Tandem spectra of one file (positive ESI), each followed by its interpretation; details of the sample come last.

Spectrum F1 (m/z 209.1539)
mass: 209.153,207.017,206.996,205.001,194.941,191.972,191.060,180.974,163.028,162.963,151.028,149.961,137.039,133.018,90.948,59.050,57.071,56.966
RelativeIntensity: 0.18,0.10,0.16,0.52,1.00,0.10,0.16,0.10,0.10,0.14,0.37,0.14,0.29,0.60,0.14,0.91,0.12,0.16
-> C13H21O2+; most likely C13H20O2 as [M+H]+. No structure assigned. Some main peaks are unassigned, so the spectrum may be mixed. Retention 2.9 min.

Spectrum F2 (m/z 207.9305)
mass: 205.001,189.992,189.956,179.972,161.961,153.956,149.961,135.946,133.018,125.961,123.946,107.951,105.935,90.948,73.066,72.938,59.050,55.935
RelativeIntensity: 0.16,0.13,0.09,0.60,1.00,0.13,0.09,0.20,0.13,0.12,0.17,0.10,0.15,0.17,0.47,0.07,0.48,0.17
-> Likely inorganic or metal-containing ion. Retention 2.8 min.

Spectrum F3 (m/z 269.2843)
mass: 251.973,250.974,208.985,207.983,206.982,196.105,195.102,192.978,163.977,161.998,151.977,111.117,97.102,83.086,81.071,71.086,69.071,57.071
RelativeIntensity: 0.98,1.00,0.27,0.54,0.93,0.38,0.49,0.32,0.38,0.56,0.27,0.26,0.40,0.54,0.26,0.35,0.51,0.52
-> C18H37O+; most likely C18H36O as [M+H]+. No structure assigned. Some main peaks are unassigned, so the spectrum may be mixed. Retention 2.8 min.

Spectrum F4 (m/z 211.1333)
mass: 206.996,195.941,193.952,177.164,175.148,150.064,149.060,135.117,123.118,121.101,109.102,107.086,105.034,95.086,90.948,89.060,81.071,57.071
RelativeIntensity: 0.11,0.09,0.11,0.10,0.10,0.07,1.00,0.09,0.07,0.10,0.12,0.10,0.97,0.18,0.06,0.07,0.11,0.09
assignment: -,-,-,-,-,-,C9H9O2+,C10H15+,C9H15+,C9H13+,C8H13+,C8H11+,C7H5O+,C7H11+,-,-,C6H9+,C4H9+
-> C12H19O3+; most likely C12H18O3 as [M+H]+. No structure assigned. Retention 2.8 min.

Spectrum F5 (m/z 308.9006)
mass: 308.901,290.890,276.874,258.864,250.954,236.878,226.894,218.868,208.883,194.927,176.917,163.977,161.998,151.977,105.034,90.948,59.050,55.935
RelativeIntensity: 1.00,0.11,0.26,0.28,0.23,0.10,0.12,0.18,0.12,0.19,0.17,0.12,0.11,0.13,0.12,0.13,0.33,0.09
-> Likely inorganic or metal-containing ion. Retention 2.8 min.

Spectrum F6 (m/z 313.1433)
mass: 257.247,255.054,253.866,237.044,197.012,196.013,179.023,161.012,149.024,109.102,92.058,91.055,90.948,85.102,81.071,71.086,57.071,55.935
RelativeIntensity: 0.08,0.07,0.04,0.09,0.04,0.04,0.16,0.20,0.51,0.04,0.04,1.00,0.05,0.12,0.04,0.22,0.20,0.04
assignment: -,-,-,-,-,-,-,-,C8H5O3+,-,-,C7H7+,-,C6H13+,-,C5H11+,C4H9+,-
-> Tentatively Benzyl butyl phthalate, CCCCOC(=O)c1ccccc1C(=O)OCc1ccccc1 or a related isomer (C19H20O4, [M+H]+). Likely class: Benzene and substituted derivatives. Retention 2.8 min.
Candidates for C19H20O4 [M+H]+, with the chance of each: Benzyl butyl phthalate, CCCCOC(=O)c1ccccc1C(=O)OCc1ccccc1, p=62%; not listed, p=38%

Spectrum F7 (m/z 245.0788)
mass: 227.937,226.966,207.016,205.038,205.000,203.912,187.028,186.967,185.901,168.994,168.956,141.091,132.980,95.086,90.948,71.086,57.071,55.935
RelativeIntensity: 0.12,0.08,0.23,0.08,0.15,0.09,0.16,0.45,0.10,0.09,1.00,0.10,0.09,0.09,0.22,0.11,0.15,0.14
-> The ion is C12H14NaO4+. This ion alone may not settle the call. Some main peaks are unassigned, so the spectrum may be mixed. Retention 2.8 min.

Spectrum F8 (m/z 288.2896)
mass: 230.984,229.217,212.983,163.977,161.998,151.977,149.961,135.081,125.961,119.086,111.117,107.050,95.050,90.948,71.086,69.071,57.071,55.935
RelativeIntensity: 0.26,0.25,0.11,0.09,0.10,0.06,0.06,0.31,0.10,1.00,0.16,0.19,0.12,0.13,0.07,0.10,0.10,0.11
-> C17H38NO2+; most likely C17H34O2 as [M+NH4]+. No structure assigned. Retention 2.9 min.

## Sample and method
Source given for the study: environmental samples
Run details: material: fracking fluid; method: amino acid targeted analysis
Title: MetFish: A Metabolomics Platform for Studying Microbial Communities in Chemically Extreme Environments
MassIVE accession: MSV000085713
